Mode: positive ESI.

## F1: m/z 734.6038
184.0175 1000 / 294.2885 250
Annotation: Ion formula probably C41H85NO7P+. A better scan would help confirm this. tR 3485 s.

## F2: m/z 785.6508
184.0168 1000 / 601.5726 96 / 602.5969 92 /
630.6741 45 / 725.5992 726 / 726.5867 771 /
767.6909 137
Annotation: Ion formula probably C45H90N2O6P+. A better scan would help confirm this. tR 3485 s.

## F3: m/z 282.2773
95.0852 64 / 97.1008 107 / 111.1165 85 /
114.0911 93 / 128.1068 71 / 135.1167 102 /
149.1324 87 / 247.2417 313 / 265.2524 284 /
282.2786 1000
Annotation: Precursor loses NH3 to 265.2524, H2O + NH3 to 247.2417. A weak lead: FA 18:1 amide, C18H35NO, [M+H]+. tR 3496 s.

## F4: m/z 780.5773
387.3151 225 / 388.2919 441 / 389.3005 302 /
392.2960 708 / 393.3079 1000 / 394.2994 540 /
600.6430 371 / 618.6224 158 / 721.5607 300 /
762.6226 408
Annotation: Ion formula probably C45H81NO7P+. The selected precursor is its M+2 isotope peak. tR 3504 s.

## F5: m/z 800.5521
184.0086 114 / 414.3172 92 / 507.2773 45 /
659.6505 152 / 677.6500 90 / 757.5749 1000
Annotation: Ion formula probably C45H80NNaO7P+. A better scan would help confirm this. Much of the strong signal is not assigned to this ion. tR 3511 s.

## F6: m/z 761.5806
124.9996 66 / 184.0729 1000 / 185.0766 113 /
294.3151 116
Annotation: A weak lead: PC 34:1, C42H82NO8P, [M+H]+. The selected precursor is its M+1 isotope peak. tR 3512 s.

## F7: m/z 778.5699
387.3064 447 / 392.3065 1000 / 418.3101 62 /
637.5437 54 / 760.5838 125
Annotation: A weak lead: PE O-40:6, C45H80NO7P, [M+H]+. A better scan would help confirm this. tR 3514 s.

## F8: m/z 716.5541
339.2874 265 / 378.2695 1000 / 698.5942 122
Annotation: Ion formula probably C40H79NO7P+. tR 3515 s.

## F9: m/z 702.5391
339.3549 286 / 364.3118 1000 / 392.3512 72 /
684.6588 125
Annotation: Likely formula C39H76NO7P ([M+H]+, ion C39H77NO7P+). Class: Glycerophospholipids. A better scan would help confirm this. tR 3517 s.

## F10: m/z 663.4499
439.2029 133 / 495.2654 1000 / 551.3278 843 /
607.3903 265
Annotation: Precursor loses C4H8 to 607.3903. [M+H]+ of C42H63O4P; probably Tris(2,4-di-tert-butylphenyl)phosphate, CC(C)(C)c1ccc(OP(=O)(Oc2ccc(C(C)(C)C)cc2C(C)(C)C)Oc2ccc(C(C)(C)C)cc2C(C)(C)C)c(C(C)(C)C)c1 or a near isomer. Class: Organic phosphoric acids and derivatives. tR 3521 s.
Candidates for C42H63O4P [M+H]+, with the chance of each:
  Tris(2,4-di-tert-butylphenyl)phosphate, CC(C)(C)c1ccc(OP(=O)(Oc2ccc(C(C)(C)C)cc2C(C)(C)C)Oc2ccc(C(C)(C)C)cc2C(C)(C)C)c(C(C)(C)C)c1 40%
  tris(3,5-ditert-butylphenyl) phosphate, CC(C)(C)c1cc(OP(=O)(Oc2cc(C(C)(C)C)cc(C(C)(C)C)c2)Oc2cc(C(C)(C)C)cc(C(C)(C)C)c2)cc(C(C)(C)C)c1 4%
  none of these 56%

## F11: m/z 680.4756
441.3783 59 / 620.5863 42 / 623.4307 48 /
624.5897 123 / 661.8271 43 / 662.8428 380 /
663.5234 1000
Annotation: Ion formula probably C42H67NO4P+. This ion alone may not settle the call. Much of the strong signal is not assigned to this ion. tR 3523 s.

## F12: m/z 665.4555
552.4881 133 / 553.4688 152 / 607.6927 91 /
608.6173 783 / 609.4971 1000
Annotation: Ion formula probably C42H64O4P+. The selected precursor is its M+2 isotope peak. tR 3524 s.

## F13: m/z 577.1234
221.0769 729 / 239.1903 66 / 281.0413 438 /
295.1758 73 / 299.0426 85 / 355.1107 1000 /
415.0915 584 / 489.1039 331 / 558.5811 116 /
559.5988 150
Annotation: Reads as siloxane background ion. A better scan would help confirm this. tR 3528 s.

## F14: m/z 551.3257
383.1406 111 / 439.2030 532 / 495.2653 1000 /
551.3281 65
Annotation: Precursor loses C4H8 to 495.2653. Tentatively bis(2,4-ditert-butylphenyl) phenyl phosphate, CC(C)(C)c1ccc(OP(=O)(Oc2ccccc2)Oc2ccc(C(C)(C)C)cc2C(C)(C)C)c(C(C)(C)C)c1 (C34H47O4P, [M+H]+). Class: Organic phosphoric acids and derivatives. tR 3528 s.
Candidates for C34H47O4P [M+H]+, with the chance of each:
  bis(2,4-ditert-butylphenyl) phenyl phosphate, CC(C)(C)c1ccc(OP(=O)(Oc2ccccc2)Oc2ccc(C(C)(C)C)cc2C(C)(C)C)c(C(C)(C)C)c1 54%
  none of these 46%

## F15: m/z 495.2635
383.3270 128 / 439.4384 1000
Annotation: Ion formula C30H40O4P+; adduct and structure open. A better scan would help confirm this. Much of the strong signal is not assigned to this ion. tR 3529 s.

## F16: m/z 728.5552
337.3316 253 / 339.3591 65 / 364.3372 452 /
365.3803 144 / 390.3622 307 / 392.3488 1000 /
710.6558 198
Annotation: Ion formula probably C41H79NO7P+. A better scan would help confirm this. tR 3530 s.

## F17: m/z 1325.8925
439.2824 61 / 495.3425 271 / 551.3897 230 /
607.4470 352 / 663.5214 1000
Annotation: Ion formula probably C84H127O8P2+. This ion alone may not settle the call. Much of the strong signal is not assigned to this ion. tR 3531 s.

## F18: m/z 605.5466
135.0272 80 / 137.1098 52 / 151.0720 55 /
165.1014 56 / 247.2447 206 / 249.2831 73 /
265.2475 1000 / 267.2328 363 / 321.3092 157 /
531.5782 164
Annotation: Ion formula probably C39H73O4+. tR 3532 s.

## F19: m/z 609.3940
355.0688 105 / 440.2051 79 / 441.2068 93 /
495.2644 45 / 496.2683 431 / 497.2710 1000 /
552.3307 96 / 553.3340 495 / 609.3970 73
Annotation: Precursor loses C4H8 to 553.3340. Ion formula probably C38H56O4P+. The selected precursor is its M+2 isotope peak. tR 3533 s.

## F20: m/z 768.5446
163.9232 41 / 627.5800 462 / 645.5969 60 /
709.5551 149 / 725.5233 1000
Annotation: Ion formula C41H80NNaO8P+; adduct and structure open. A better scan would help confirm this. Much of the strong signal is not assigned to this ion. tR 3533 s.

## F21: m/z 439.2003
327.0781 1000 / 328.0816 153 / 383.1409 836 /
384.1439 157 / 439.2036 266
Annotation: Precursor loses C4H8 to 383.1409. Likely formula C26H31O4P ([M+H]+, ion C26H32O4P+). tR 3534 s.
Candidates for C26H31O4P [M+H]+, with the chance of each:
  bis(4-tert-butylphenyl) phenyl phosphate, CC(C)(C)c1ccc(OP(=O)(Oc2ccccc2)Oc2ccc(C(C)(C)C)cc2)cc1 30%
  bis(2-tert-butylphenyl) phenyl phosphate, CC(C)(C)c1ccccc1OP(=O)(Oc1ccccc1)Oc1ccccc1C(C)(C)C 12%
  (2,4-ditert-butylphenyl) diphenyl phosphate, CC(C)(C)c1ccc(OP(=O)(Oc2ccccc2)Oc2ccccc2)c(C(C)(C)C)c1 3%
  none of these 55%

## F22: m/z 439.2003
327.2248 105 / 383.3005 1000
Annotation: Ion formula probably C26H32O4P+. A better scan would help confirm this. Much of the strong signal is not assigned to this ion. tR 3534 s.

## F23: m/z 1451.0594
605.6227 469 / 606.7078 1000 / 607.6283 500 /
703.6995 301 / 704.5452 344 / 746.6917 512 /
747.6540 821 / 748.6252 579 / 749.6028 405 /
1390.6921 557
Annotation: Ion formula probably C79H154NO17P2+. Much of the strong signal is not assigned to this ion. tR 3540 s.

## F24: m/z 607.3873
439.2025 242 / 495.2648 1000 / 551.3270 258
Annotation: Precursor loses C4H8 to 551.3270. Likely formula C38H55O4P ([M+H]+, ion C38H56O4P+). Class: Organic phosphoric acids and derivatives. tR 3544 s.
Candidates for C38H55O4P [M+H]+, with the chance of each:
  CC(C)(C)c1ccc(OP(=O)(Oc2ccc(C(C)(C)C)cc2C(C)(C)C)Oc2ccc(C(C)(C)C)cc2C(C)(C)C)cc1 (in silico) 16%
  (2-tert-butylphenyl) bis(2,4-ditert-butylphenyl) phosphate, CC(C)(C)c1ccc(OP(=O)(Oc2ccccc2C(C)(C)C)Oc2ccc(C(C)(C)C)cc2C(C)(C)C)c(C(C)(C)C)c1 4%
  none of these 80%

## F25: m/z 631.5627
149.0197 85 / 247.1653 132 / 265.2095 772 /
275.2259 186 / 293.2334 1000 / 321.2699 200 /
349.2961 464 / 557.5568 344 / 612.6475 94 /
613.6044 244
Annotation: Ion formula probably C41H75O4+. A better scan would help confirm this. tR 3549 s.

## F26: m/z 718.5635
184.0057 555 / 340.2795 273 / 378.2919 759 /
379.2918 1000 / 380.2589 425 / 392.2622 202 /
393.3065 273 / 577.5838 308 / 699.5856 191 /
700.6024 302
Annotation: Ion formula probably C40H79NO7P+. The selected precursor is its M+2 isotope peak. tR 3551 s.

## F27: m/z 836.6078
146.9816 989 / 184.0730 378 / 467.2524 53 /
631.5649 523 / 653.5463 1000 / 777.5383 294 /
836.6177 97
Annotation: Precursor loses C3H9N to 777.5383. Likely formula C46H88NO8P ([M+Na]+, ion C46H88NNaO8P+). Class: Glycerophospholipids. A better scan would help confirm this. tR 3553 s.

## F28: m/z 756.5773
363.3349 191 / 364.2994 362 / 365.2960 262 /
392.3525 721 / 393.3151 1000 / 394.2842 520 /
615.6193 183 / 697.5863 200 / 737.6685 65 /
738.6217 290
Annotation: Ion formula probably C43H81NO7P+. The selected precursor is its M+2 isotope peak. tR 3556 s.

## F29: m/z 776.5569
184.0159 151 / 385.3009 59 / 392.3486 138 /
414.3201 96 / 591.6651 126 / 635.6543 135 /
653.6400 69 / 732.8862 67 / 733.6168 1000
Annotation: Ion formula probably C45H79NO7P+. A better scan would help confirm this. Much of the strong signal is not assigned to this ion. tR 3557 s.

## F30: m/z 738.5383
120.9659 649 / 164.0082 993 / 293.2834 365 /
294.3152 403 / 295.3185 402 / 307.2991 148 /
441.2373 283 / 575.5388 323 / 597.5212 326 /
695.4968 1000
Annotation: Precursor loses C2H8NO4P to 597.5212. Ion formula probably C40H78NNaO7P+. A better scan would help confirm this. tR 3557 s.

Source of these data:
Organism: Homo sapiens
Mass spectrometer: LTQ Orbitrap Velos
Sample: method: lipidomics, positive mode; treatment: MERS-CoV delta16 mutant infection; time: 18 hours; material: Calu-3 2B4 cells
Data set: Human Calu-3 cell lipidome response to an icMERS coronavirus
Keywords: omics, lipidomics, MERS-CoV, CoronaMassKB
